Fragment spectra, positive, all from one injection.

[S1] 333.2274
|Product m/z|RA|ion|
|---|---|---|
|129.0547|1.000|C6H9O3+|
|147.0651|0.918|C6H11O4+|
|111.0443|0.896|C6H7O2+|
|83.0861|0.893|C6H11+|
|315.2165|0.705|C17H31O5+ loss of H2O|
|101.0601|0.627|C5H9O2+|
|167.0701|0.474|C9H11O3+|
|137.0597|0.424|C8H9O2+|
|211.1360|0.403||
|215.1274|0.336|C11H19O4+|
|229.1469|0.243||
|316.2213|0.186||
|141.0909|0.167|C8H13O2+|
|95.0869|0.149||
|83.0497|0.146|C5H7O+|
|93.0704|0.136|C7H9+|
|99.0446|0.135|C5H7O2+|
|125.0962|0.134|C8H13O+|
|109.0663|0.128||
|288.0992|0.115||
|107.0871|0.112||
|143.1195|0.111||
|81.0705|0.110|C6H9+|
|101.0965|0.107|C6H13O+|
|123.0820|0.105||
|85.0662|0.100||
|119.0870|0.099||
|133.1012|0.089||
Result: Likely formula C17H32O6 ([M+H]+, ion C17H33O6+). Class: Fatty Acyls. A better scan would help confirm this. Confidence 0.89. RT 4.0 min.

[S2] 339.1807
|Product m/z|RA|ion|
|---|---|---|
|111.0443|1.000|C6H7O2+|
|101.0600|0.451|C5H9O2+|
|107.0859|0.357|C8H11+|
|129.0547|0.342|C6H9O3+|
|83.0861|0.319|C6H11+|
|149.0253|0.302||
|137.0597|0.278|C8H9O2+|
|123.0807|0.212|C8H11O+|
|95.0860|0.204|C7H11+|
|109.0650|0.201|C7H9O+|
|81.0704|0.200|C6H9+|
|89.0602|0.186|C4H9O2+|
|169.0860|0.183|C9H13O3+|
|147.0653|0.173|C6H11O4+|
|93.0702|0.171|C7H9+|
|175.0754|0.170|C11H11O2+|
|125.0598|0.162|C7H9O2+|
|99.0444|0.154|C5H7O2+|
|111.0819|0.154||
|229.1470|0.152||
|153.0910|0.150|C9H13O2+|
|109.1014|0.149|C8H13+|
|135.1168|0.149|C10H15+|
|83.0497|0.143|C5H7O+|
|95.0495|0.142|C6H7O+|
|135.0805|0.138|C9H11O+|
|103.0757|0.137|C5H11O2+|
|305.1797|0.136||
Result: Ion formula probably C18H27O6+. Confidence 0.79. RT 4.0 min.

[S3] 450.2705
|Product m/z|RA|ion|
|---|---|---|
|227.1275|1.000|C12H19O4+|
|415.2324|0.640|C21H35O8+ loss of H2O + NH3|
|189.1119|0.488|C9H17O4+|
|245.1380|0.486|C12H21O5+|
|125.0961|0.452|C8H13O+|
|215.1275|0.310|C11H19O4+|
|97.1015|0.261|C7H13+|
|397.2218|0.206|C21H33O7+ loss of 2 H2O + NH3|
|416.2356|0.188||
|228.1309|0.157||
|171.1013|0.111|C9H15O3+|
|107.0858|0.087|C8H11+|
|129.0546|0.087|C6H9O3+|
|83.0860|0.084|C6H11+|
|111.0443|0.081|C6H7O2+|
|89.0602|0.076|C4H9O2+|
|246.1413|0.076||
|398.2247|0.060||
|135.0804|0.054|C9H11O+|
|147.0650|0.053|C6H11O4+|
|101.0600|0.052|C5H9O2+|
|153.0908|0.051|C9H13O2+|
|216.1308|0.049||
|190.1152|0.048||
|126.0995|0.042||
|133.0859|0.040||
|287.1481|0.038||
|143.1068|0.038||
Result: Ion formula probably C21H40NO9+. RT 4.1 min.

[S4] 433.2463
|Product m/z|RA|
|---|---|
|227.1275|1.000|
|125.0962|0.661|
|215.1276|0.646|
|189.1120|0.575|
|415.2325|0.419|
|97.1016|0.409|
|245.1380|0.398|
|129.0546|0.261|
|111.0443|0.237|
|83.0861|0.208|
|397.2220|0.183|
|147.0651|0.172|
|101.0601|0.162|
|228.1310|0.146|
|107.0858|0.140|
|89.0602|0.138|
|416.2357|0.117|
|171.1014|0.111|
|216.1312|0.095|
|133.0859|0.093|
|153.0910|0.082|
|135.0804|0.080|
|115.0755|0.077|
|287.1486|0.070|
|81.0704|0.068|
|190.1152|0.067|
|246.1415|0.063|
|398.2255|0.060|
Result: Fragments with one fitting formula: 171.1014 C9H15O3+, 135.0804 C9H11O+, 129.0546 C6H9O3+, 125.0962 C8H13O+, 115.0755 C6H11O2+, 111.0443 C6H7O2+, 107.0858 C8H11+, 101.0601 C5H9O2+, 97.1016 C7H13+, 89.0602 C4H9O2+, 83.0861 C6H11+, 81.0704 C6H9+. RT 4.1 min.

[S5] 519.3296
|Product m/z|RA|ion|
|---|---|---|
|215.1276|1.000|C11H19O4+|
|143.1178|0.804||
|255.1700|0.549||
|83.0861|0.494|C6H11+|
|287.1961|0.395||
|119.1068|0.384|C6H15O2+|
|129.0546|0.328|C6H9O3+|
|111.0443|0.317|C6H7O2+|
|373.2691|0.301||
|101.0964|0.282|C6H13O+|
|89.0602|0.192||
|101.0600|0.181|C5H9O2+|
|147.0650|0.174|C6H11O4+|
|243.2064|0.142||
|216.1310|0.138||
|273.1805|0.136||
|103.0756|0.118|C5H11O2+|
|133.0859|0.103||
|105.0912|0.095|C5H13O2+|
|256.1730|0.094||
|126.0913|0.084||
|100.1124|0.081||
|374.2723|0.080||
|315.2163|0.080|C17H31O5+|
|233.1379|0.078|C11H21O5+|
|288.1993|0.075||
|501.3201|0.069||
|262.1654|0.068||
Result: Ion formula probably C30H47O7+. A better scan would help confirm this. Confidence 0.70. RT 4.2 min.

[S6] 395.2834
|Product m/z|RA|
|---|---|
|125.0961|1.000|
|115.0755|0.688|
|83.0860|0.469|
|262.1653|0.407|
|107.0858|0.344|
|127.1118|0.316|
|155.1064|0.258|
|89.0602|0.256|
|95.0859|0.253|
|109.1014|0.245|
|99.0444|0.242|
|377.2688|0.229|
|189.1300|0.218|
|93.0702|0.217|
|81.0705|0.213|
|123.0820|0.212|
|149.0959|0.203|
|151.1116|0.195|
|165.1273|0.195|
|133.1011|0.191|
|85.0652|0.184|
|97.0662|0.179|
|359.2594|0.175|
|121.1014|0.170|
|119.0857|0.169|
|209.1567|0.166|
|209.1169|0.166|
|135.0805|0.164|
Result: Fragments with one fitting formula: 165.1273 C11H17O+, 155.1064 C9H15O2+, 151.1116 C10H15O+, 149.0959 C10H13O+, 135.0805 C9H11O+, 127.1118 C8H15O+, 125.0961 C8H13O+, 121.1014 C9H13+, 119.0857 C9H11+, 115.0755 C6H11O2+, 109.1014 C8H13+, 107.0858 C8H11+, 99.0444 C5H7O2+, 95.0859 C7H11+, 93.0702 C7H9+, 89.0602 C4H9O2+, 85.0652 C5H9O+, 83.0860 C6H11+, 81.0705 C6H9+. Possible markers: 89.0602 (polyethylene glycol unit). RT 4.3 min.

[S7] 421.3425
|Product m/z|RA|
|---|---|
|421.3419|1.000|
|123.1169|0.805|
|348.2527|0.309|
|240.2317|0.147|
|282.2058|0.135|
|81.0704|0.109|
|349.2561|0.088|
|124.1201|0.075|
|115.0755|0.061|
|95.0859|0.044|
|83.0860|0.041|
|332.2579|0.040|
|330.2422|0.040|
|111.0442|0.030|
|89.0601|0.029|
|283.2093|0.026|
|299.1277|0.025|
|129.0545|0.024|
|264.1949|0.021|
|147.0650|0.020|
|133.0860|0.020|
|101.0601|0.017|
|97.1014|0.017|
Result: Fragments with one fitting formula: 123.1169 C9H15+, 115.0755 C6H11O2+, 95.0859 C7H11+, 83.0860 C6H11+, 81.0704 C6H9+. RT 4.3 min.

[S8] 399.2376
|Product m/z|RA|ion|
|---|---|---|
|399.2371|1.000|precursor|
|109.1014|0.891|C8H13+|
|125.0962|0.725|C8H13O+|
|189.1120|0.577|C9H17O4+|
|97.1016|0.490|C7H13+|
|227.1274|0.460|C12H19O4+|
|83.0860|0.352|C6H11+|
|173.1173|0.202|C9H17O3+|
|107.0870|0.183||
|95.0860|0.156|C7H11+|
|81.0704|0.145|C6H9+|
|111.0443|0.127|C6H7O2+|
|99.0444|0.124|C5H7O2+|
|129.0546|0.115|C6H9O3+|
|101.0601|0.110|C5H9O2+|
|111.0807|0.106|C7H11O+|
|171.1013|0.106|C9H15O3+|
|93.0713|0.102||
|119.0871|0.098||
|135.0804|0.093|C9H11O+|
|155.1068|0.093|C9H15O2+|
|79.0547|0.085|C6H7+|
|85.0662|0.079||
|153.0930|0.076||
|228.1314|0.076||
|91.0546|0.075|C7H7+|
|89.0610|0.074||
|110.1060|0.073||
Result: Likely formula C21H34O7 ([M+H]+, ion C21H35O7+). Confidence 0.72. RT 4.4 min.

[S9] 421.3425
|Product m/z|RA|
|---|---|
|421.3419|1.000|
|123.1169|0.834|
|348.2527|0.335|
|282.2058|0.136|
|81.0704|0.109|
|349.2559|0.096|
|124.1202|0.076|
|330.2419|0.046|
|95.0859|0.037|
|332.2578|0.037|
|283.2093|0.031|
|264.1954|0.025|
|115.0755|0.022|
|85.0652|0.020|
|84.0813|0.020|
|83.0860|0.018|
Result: Fragments with one fitting formula: 123.1169 C9H15+, 81.0704 C6H9+. RT 4.4 min.

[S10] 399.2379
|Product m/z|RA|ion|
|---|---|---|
|125.0962|1.000|C8H13O+|
|109.1015|0.987|C8H13+|
|399.2372|0.761|precursor|
|189.1119|0.698|C9H17O4+|
|97.1016|0.575|C7H13+|
|227.1276|0.550|C12H19O4+|
|83.0861|0.437|C6H11+|
|89.0602|0.397|C4H9O2+|
|107.0858|0.363|C8H11+|
|95.0859|0.342|C7H11+|
|81.0704|0.303|C6H9+|
|111.0807|0.269|C7H11O+|
|93.0704|0.266|C7H9+|
|173.1195|0.228||
|133.0861|0.227||
|99.0445|0.222|C5H7O2+|
|123.0809|0.189|C8H11O+|
|135.0807|0.175|C9H11O+|
|79.0548|0.175|C6H7+|
|155.1065|0.167|C9H15O2+|
|121.1013|0.165|C9H13+|
|109.0665|0.162||
|153.0930|0.161||
|111.0445|0.160|C6H7O2+|
|129.0561|0.157||
|143.1083|0.144||
|101.0612|0.141||
|85.0655|0.141|C5H9O+|
Result: Likely formula C21H34O7 ([M+H]+, ion C21H35O7+). Confidence 0.70. RT 4.5 min.

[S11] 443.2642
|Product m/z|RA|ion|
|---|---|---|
|443.2636|1.000|precursor|
|111.0443|0.924|C6H7O2+|
|129.0547|0.838|C6H9O3+|
|147.0651|0.524|C6H11O4+|
|101.0601|0.502|C5H9O2+|
|83.0861|0.440|C6H11+|
|229.1431|0.347|C12H21O4+|
|211.1325|0.316|C12H19O3+|
|83.0497|0.176|C5H7O+|
|215.1275|0.168|C11H19O4+|
|89.0602|0.133|C4H9O2+|
|179.1065|0.122|C11H15O2+|
|107.0858|0.100|C8H11+|
|141.0907|0.097|C8H13O2+|
|125.0962|0.097|C8H13O+|
|81.0704|0.077|C6H9+|
|151.1115|0.074|C10H15O+|
|197.1169|0.071|C11H17O3+|
|93.0704|0.071|C7H9+|
|112.0476|0.069||
|133.0859|0.065||
|135.0804|0.064|C9H11O+|
|130.0581|0.061||
|101.0964|0.061|C6H13O+|
|99.0444|0.056|C5H7O2+|
|103.0758|0.056|C5H11O2+|
|135.1167|0.054|C10H15+|
|97.1016|0.054|C7H13+|
Result: The ion is C23H39O8+. A better scan would help confirm this. Confidence 0.97. RT 4.5 min.

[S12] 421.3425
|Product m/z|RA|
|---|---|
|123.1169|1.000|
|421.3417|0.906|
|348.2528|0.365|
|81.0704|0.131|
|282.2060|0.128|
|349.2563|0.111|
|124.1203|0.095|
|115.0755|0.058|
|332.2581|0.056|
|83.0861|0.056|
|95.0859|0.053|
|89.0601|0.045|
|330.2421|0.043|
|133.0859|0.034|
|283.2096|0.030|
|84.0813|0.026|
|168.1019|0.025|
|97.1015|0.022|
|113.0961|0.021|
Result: Candidate ion formulas, none certain: C25H45N2O3+ (score 0.63, explains 82%). If right, neutral C25H44N2O3, [M+H]+. Under C25H45N2O3+: fragments: 348.2528 C21H34NO3+, 332.2581 C21H34NO2+, 282.2060 C16H28NO3+, 123.1169 C9H15+, 115.0755 C6H11O2+, 95.0859 C7H11+, 83.0861 C6H11+, 81.0704 C6H9+. RT 4.5 min.

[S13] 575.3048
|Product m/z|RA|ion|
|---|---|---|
|227.1275|1.000|C12H19O4+|
|189.1119|0.478|C9H17O4+|
|125.0961|0.476|C8H13O+|
|213.1118|0.469|C11H17O4+|
|83.0860|0.323|C6H11+|
|89.0602|0.307|C4H9O2+|
|97.1015|0.303|C7H13+|
|175.0964|0.280|C8H15O4+|
|387.2005|0.277||
|103.0756|0.237|C5H11O2+|
|401.2170|0.190|C20H33O8+|
|111.0807|0.181|C7H11O+|
|383.2060|0.179|C20H31O7+|
|143.0702|0.179|C7H11O3+|
|369.1900|0.162||
|539.2841|0.158||
|133.0859|0.158||
|228.1309|0.153||
|199.0962|0.147|C10H15O4+|
|153.0909|0.141|C9H13O2+|
|245.1377|0.140||
|415.2324|0.125|C21H35O8+|
|139.0753|0.124|C8H11O2+|
|157.0859|0.123|C8H13O3+|
|557.2943|0.113||
|107.0857|0.110|C8H11+|
|171.1013|0.103|C9H15O3+|
|397.2223|0.095|C21H33O7+|
Result: Ion formula probably C28H47O12+. RT 4.6 min.

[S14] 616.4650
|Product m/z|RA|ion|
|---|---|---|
|117.0912|1.000|C6H13O2+|
|89.0602|0.594|C4H9O2+|
|103.0757|0.459|C5H11O2+|
|175.1328|0.417|C9H19O3+|
|133.0859|0.335||
|115.0755|0.209|C6H11O2+|
|87.0446|0.203|C4H7O2+|
|233.1745|0.176|C12H25O4+|
|147.1015|0.153|C7H15O3+|
|227.1271|0.105||
|101.0601|0.104|C5H9O2+|
|447.3459|0.096||
|177.1121|0.090||
|99.0808|0.086|C6H11O+|
|83.0860|0.084|C6H11+|
|125.0962|0.082|C8H13O+|
|111.0443|0.080|C6H7O2+|
|443.2647|0.079||
|101.0964|0.068|C6H13O+|
|129.0548|0.066|C6H9O3+|
|118.0944|0.064||
|107.0859|0.060|C8H11+|
|189.1146|0.058||
|81.0705|0.057|C6H9+|
|97.0652|0.047|C6H9O+|
|215.1307|0.045||
|147.0669|0.045||
|291.2166|0.044|C15H31O5+|
Result: Likely PPG (10), CC(O)COC(C)COC(C)COC(C)COC(C)COC(C)COC(C)COC(C)COC(C)COC(C)CO or a close isomer (C30H62O11, [M+NH4]+). Class: Organooxygen compounds. Confidence 0.85. RT 4.6 min.
Chance of each structure for C30H62O11 [M+NH4]+: PPG (10), CC(O)COC(C)COC(C)COC(C)COC(C)COC(C)COC(C)COC(C)COC(C)COC(C)CO, p=0.45; CC(O)COC(C)COC(C)COC(C)COC(C)COCC(C)OCC(C)OCC(C)OCC(C)OCC(C)O, p=0.05; other, p=0.50

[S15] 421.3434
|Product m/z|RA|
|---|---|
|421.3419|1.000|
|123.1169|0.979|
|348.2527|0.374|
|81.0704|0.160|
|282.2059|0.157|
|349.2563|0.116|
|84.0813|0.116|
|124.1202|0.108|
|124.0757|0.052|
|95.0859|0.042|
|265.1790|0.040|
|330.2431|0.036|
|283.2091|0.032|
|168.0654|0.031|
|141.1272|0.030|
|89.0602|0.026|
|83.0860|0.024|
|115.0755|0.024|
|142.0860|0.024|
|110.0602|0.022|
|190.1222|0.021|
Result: Fragments with one fitting formula: 124.0757 C7H10NO+, 123.1169 C9H15+, 84.0813 C5H10N+, 81.0704 C6H9+. RT 4.7 min.

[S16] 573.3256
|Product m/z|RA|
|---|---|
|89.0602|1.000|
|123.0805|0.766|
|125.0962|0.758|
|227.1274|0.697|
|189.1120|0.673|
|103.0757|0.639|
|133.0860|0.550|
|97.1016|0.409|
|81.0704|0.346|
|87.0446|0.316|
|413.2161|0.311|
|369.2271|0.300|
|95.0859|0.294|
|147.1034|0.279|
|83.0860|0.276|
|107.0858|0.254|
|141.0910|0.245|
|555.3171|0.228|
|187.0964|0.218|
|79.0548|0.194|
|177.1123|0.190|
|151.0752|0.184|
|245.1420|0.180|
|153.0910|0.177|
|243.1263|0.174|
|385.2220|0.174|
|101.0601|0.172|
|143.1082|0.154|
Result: Neutral losses: H2O to 555.3171. Fragments with one fitting formula: 141.0910 C8H13O2+, 125.0962 C8H13O+, 123.0805 C8H11O+, 107.0858 C8H11+, 103.0757 C5H11O2+, 101.0601 C5H9O2+, 97.1016 C7H13+, 95.0859 C7H11+, 89.0602 C4H9O2+, 87.0446 C4H7O2+, 83.0860 C6H11+, 81.0704 C6H9+, 79.0548 C6H7+. Possible markers: 89.0602 (polyethylene glycol unit). RT 4.7 min.

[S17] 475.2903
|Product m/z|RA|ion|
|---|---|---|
|129.0547|1.000|C6H9O3+|
|111.0443|0.875|C6H7O2+|
|83.0861|0.833|C6H11+|
|147.0651|0.810|C6H11O4+|
|211.1326|0.698|C12H19O3+|
|101.0601|0.606|C5H9O2+|
|229.1431|0.602|C12H21O4+|
|89.0603|0.301|C4H9O2+|
|149.0596|0.238|C9H9O2+|
|141.0910|0.236|C8H13O2+|
|133.0861|0.184||
|81.0704|0.172|C6H9+|
|107.0870|0.170||
|99.0446|0.150|C5H7O2+|
|447.3480|0.149||
|83.0505|0.146||
|125.0978|0.140||
|193.1251|0.128||
|115.0756|0.125|C6H11O2+|
|95.0860|0.124|C7H11+|
|121.1014|0.122|C9H13+|
|103.0769|0.122||
|109.1015|0.119|C8H13+|
|123.0805|0.117|C8H11O+|
|215.1309|0.114||
|93.0703|0.107|C7H9+|
|119.0871|0.100||
|87.0455|0.099||
Result: Likely formula C24H42O9 ([M+H]+, ion C24H43O9+). A better scan would help confirm this. Confidence 0.87. RT 4.8 min.
Chance of each structure for C24H42O9 [M+H]+: O=C(O)CCCCC(=O)OCCCCCCOC(=O)CCCCC(=O)OCCCCCCO (in silico), p=0.10; other, p=0.90

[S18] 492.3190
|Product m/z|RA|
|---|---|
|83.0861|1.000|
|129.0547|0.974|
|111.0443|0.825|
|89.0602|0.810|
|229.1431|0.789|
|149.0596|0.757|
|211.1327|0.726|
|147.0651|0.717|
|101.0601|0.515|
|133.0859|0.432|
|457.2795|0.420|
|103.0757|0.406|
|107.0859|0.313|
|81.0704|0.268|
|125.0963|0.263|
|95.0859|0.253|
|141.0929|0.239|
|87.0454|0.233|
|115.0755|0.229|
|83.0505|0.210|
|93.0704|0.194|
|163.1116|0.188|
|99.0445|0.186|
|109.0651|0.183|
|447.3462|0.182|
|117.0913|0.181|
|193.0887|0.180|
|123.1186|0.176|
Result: Fragments with one fitting formula: 163.1116 C11H15O+, 129.0547 C6H9O3+, 125.0963 C8H13O+, 117.0913 C6H13O2+, 115.0755 C6H11O2+, 111.0443 C6H7O2+, 109.0651 C7H9O+, 107.0859 C8H11+, 103.0757 C5H11O2+, 101.0601 C5H9O2+, 99.0445 C5H7O2+, 95.0859 C7H11+, 93.0704 C7H9+, 89.0602 C4H9O2+, 83.0861 C6H11+, 81.0704 C6H9+. Possible markers: 89.0602 (polyethylene glycol unit). RT 4.8 min.

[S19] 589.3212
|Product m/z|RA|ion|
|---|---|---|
|227.1275|1.000|C12H19O4+|
|189.1120|0.607|C9H17O4+|
|125.0962|0.578|C8H13O+|
|213.1119|0.427|C11H17O4+|
|401.2164|0.400|C20H33O8+|
|97.1016|0.354|C7H13+|
|383.2059|0.340|C20H31O7+|
|83.0861|0.321|C6H11+|
|175.0964|0.255|C8H15O4+|
|415.2323|0.213|C21H35O8+|
|397.2217|0.206|C21H33O7+|
|153.0909|0.198|C9H13O2+|
|245.1378|0.178|C12H21O5+|
|553.2999|0.169|C29H45O10+ loss of 2 H2O|
|111.0807|0.163|C7H11O+|
|171.1014|0.148|C9H15O3+|
|228.1309|0.134||
|157.0858|0.133|C8H13O3+|
|139.0753|0.127|C8H11O2+|
|571.3107|0.122|C29H47O11+ loss of H2O|
|107.0858|0.109|C8H11+|
|89.0602|0.109|C4H9O2+|
|402.2201|0.103||
|535.2891|0.099||
|365.1953|0.096||
|301.2008|0.087|C16H29O5+|
|384.2092|0.086||
|554.3034|0.073||
Result: Ion formula probably C29H49O12+. RT 4.8 min.

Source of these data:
Listed for the study as a whole: Homo sapiens, environmental samples
Acquired on: Orbitrap (Q-Exactive)
Preparation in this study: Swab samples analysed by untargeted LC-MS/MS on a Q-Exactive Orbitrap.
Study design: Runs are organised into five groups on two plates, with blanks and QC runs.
Material: swab
MassIVE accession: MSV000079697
